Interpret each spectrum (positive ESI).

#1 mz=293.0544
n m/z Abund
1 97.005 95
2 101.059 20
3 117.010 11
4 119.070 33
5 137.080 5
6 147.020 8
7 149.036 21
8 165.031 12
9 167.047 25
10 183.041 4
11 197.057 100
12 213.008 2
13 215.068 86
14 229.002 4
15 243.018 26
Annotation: Reads as inorganic or metal-containing ion. A better scan would help confirm this. Confidence 0.78. It comes off at 2.4 min.

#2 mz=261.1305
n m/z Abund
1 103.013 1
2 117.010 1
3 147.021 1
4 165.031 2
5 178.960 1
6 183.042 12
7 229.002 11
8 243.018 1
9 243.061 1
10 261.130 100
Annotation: The ion is C10H22NaO6+. Another ion of the same compound would help confirm this. It comes off at 2.7 min.

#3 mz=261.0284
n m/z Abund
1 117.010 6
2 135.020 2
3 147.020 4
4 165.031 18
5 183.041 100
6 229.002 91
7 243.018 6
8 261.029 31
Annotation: Reads as metal adduct ion. Confidence 0.72. It comes off at 2.5 min.

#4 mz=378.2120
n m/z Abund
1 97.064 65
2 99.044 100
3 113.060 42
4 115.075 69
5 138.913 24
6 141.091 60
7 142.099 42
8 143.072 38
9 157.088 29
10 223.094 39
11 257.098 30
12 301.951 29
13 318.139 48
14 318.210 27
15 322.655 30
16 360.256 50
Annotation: By mass alone: 141.091 C8H13O2+, 113.060 C6H9O2+, 99.044 C5H7O2+. Ranked ion formulas (unconfirmed): C17H32NO8+ 0.28. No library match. It comes off at 2.8 min.

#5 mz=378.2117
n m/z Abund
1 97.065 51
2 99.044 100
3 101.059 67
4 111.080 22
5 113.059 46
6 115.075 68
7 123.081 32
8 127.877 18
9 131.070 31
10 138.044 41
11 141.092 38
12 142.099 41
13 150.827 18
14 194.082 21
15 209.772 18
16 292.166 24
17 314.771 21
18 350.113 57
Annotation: Best ion formula, uncertain: C17H32NO8+. Another ion of the same compound would help confirm this. Confidence 0.64. It comes off at 2.6 min.
Peaks: 97.065: C6H9O+; 99.044: C5H7O2+; 101.059: C5H9O2+; 111.080: C7H11O+; 113.059: C6H9O2+; 115.075: C6H11O2+; 123.081: C8H11O+; 131.070: C6H11O3+

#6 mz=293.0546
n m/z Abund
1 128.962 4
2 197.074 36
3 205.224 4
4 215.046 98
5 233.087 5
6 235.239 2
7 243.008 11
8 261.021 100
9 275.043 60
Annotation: Reads as inorganic or metal-containing ion. A better scan would help confirm this. Confidence 0.78. It comes off at 2.6 min.

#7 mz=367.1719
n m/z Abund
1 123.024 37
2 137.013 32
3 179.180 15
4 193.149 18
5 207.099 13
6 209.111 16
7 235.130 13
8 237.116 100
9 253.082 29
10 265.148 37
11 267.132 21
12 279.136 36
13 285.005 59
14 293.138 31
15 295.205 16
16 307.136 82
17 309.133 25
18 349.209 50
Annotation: Best ion formula, uncertain: C17H28NaO7+. A better scan would help confirm this. It comes off at 2.7 min.

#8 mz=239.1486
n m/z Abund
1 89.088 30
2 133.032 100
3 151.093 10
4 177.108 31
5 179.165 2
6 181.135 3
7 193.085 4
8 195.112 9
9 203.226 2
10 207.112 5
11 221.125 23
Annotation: The ion is C10H23O6+. A better scan would help confirm this. Some main peaks are unassigned, so the spectrum may be mixed. It comes off at 2.5 min.

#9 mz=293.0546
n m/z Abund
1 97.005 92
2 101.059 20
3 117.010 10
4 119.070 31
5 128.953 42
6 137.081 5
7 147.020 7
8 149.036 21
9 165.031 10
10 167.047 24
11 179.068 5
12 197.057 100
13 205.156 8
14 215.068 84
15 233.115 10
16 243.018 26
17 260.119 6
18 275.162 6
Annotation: Reads as inorganic or metal-containing ion. A better scan would help confirm this. Confidence 0.78. It comes off at 2.6 min.

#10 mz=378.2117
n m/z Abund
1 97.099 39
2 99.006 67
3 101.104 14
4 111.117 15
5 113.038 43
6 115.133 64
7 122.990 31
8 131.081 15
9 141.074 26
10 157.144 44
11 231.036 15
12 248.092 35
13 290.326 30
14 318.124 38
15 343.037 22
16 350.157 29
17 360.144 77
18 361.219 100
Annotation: Best ion formula, uncertain: C17H32NO8+. Another ion of the same compound would help confirm this. It comes off at 2.6 min.

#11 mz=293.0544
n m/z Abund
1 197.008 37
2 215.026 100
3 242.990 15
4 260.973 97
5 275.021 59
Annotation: Reads as inorganic or metal-containing ion. A better scan would help confirm this. Confidence 0.78. It comes off at 2.5 min.

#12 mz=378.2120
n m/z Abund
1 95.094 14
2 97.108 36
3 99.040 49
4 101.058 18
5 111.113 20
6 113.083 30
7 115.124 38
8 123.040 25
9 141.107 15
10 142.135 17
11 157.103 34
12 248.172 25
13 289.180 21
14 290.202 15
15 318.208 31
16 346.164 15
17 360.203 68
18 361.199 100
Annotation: Precursor loses H2O to 360.203. No confident formula. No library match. It comes off at 2.8 min.

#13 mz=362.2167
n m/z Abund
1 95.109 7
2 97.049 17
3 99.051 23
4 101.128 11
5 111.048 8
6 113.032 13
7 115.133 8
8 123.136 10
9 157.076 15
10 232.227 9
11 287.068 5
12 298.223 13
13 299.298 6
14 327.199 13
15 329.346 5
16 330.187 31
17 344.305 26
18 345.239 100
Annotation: The ion is C17H32NO7+. A better scan would help confirm this. Some main peaks are unassigned, so the spectrum may be mixed. It comes off at 2.4 min.

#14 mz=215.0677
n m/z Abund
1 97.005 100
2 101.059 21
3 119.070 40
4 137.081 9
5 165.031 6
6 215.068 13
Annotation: Best ion formula, uncertain: C6H16O6P+. Confidence 0.68. It comes off at 2.5 min.
Peaks: 97.005: CH6O3P+; 101.059: C5H9O2+; 119.070: C5H11O3+ (CH5O3P lost); 165.031: C5H10O4P+ (CH6O2 lost); 215.068: C6H16O6P+ (precursor)

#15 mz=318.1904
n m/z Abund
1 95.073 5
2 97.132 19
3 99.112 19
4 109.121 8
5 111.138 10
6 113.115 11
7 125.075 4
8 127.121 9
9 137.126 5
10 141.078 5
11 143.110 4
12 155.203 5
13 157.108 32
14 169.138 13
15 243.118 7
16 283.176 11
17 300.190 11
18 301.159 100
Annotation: Best ion formula, uncertain: C15H28NO6+. A better scan would help confirm this. Some main peaks are unassigned, so the spectrum may be mixed. It comes off at 2.5 min.

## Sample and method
Instrument: LTQ Velos ETD
Study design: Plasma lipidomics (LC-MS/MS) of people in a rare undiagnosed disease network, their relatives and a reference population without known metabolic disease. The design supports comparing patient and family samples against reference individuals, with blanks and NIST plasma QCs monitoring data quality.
Method: LC-MS/MS lipidomics positive mode
Run type: pooled QC
Title: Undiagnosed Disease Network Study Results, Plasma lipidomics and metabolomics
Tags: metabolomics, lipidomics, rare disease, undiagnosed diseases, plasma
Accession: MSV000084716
